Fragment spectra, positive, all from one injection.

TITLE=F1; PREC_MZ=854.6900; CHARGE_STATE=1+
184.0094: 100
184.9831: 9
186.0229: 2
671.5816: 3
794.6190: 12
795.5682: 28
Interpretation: Best ion formula, uncertain: C50H95NO7P+. The selected precursor is its M+2 isotope peak. tR 24.1 min.

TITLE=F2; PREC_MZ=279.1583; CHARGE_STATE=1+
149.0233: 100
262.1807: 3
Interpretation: C16H23O4+; most likely C16H22O4 as [M+H]+. No structure assigned. Likely class: Benzene and substituted derivatives. tR 24.4 min.
Ranked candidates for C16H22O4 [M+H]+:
Dibutyl phthalate, CCCCOC(=O)c1ccccc1C(=O)OCCCC (0.27)
Diisobutyl phthalate, CC(C)COC(=O)c1ccccc1C(=O)OCC(C)C (0.07)
Octyl hydrogen phthalate, CCCCCCCCOC(=O)c1ccccc1C(=O)O (0.06)
not listed (0.60)
Fragment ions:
149.0233 = C8H5O3+ loss of C8H18O

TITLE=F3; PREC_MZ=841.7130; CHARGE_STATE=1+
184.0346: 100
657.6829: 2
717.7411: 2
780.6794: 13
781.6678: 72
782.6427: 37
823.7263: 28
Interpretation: Best ion formula, uncertain: C49H98N2O6P+. This scan alone may not settle the call. Much of the strong signal is not assigned to this ion. tR 24.4 min.

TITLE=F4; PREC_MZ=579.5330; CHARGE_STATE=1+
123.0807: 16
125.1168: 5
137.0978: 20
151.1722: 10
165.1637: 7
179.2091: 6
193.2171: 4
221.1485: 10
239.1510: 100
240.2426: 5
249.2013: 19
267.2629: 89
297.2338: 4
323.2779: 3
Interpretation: Composition C37H71O4+; not identified further. This scan alone may not settle the call. tR 24.2 min.

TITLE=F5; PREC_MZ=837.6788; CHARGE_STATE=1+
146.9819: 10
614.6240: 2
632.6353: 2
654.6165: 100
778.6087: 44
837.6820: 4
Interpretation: Likely the lipid SM 42:1;O2 (C47H95N2O6P, [M+Na]+). tR 24.3 min.
Fragment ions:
837.6820 = C47H95N2NaO6P+ precursor
778.6087 = C44H86NNaO6P+ loss of C3H9N
146.9819 = C2H5NaO4P+

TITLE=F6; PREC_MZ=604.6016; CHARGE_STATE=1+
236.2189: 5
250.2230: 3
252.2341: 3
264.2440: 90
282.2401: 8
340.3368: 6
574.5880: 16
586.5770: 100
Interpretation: Composition C40H78NO2+; not identified further. This scan alone may not settle the call. tR 24.5 min.

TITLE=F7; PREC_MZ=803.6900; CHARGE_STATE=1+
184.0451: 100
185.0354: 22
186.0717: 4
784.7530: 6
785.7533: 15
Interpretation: Best ion formula, uncertain: C46H94N2O6P+. The selected precursor is its M+2 isotope peak. tR 24.0 min.

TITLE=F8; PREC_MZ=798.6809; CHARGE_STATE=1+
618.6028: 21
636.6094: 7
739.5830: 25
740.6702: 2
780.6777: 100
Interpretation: Composition C47H92NO8+; not identified further. This scan alone may not settle the call. tR 24.1 min.

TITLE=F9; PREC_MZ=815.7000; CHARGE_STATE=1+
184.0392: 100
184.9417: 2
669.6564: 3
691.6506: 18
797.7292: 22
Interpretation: Best ion formula, uncertain: C47H96N2O6P+. tR 24.1 min.

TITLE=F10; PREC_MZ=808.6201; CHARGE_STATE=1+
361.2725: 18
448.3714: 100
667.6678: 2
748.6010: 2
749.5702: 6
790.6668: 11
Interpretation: Composition C47H87NO7P+; not identified further. This scan alone may not settle the call. tR 24.1 min.
Fragment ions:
361.2725 = C23H37O3+

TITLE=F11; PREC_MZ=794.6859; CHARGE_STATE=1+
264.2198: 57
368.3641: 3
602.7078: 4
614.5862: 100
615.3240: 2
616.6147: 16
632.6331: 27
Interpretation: C48H92NO7+; most likely C48H93NO8 as [M+H-H2O]+. No structure assigned. Likely class: Sphingolipids. This scan alone may not settle the call. tR 24.4 min.
Fragment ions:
632.6331 = C42H82NO2+ loss of C6H10O5
614.5862 = C41H76NO2+ loss of C7H16O5

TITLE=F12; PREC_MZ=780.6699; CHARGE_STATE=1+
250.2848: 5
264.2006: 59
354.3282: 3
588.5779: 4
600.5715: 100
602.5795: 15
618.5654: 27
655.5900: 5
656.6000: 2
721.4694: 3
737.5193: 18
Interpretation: C47H90NO7+; most likely C47H91NO8 as [M+H-H2O]+. No structure assigned. This scan alone may not settle the call. tR 24.1 min.
Fragment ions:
618.5654 = C36H76NO6+ loss of C11H14O
602.5795 = C44H74+•
600.5715 = C40H74NO2+ loss of C7H16O5

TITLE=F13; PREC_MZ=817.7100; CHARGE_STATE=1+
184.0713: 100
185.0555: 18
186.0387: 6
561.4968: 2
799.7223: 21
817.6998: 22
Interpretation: Best ion formula, uncertain: C47H98N2O6P+. This scan alone may not settle the call. tR 24.6 min.

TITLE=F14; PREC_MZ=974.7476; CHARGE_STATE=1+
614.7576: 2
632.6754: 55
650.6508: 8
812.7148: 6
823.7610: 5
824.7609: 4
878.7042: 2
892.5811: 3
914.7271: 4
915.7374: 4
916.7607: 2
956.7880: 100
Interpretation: Best ion formula, uncertain: C54H104NO13+. This scan alone may not settle the call. Much of the strong signal is not assigned to this ion. tR 24.0 min.

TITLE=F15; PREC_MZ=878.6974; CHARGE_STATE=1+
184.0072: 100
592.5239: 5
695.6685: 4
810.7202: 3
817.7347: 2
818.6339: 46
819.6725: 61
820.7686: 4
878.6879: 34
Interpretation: Best ion formula, uncertain: C52H97NO7P+. This scan alone may not settle the call. tR 24.2 min.

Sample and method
Species: Homo sapiens
MS platform: LTQ Velos ETD
Sample metadata: material: blood plasma; method: LC-MS/MS lipidomics, positive mode; clinical group: undiagnosed disease network participant (proband or relative)
Project: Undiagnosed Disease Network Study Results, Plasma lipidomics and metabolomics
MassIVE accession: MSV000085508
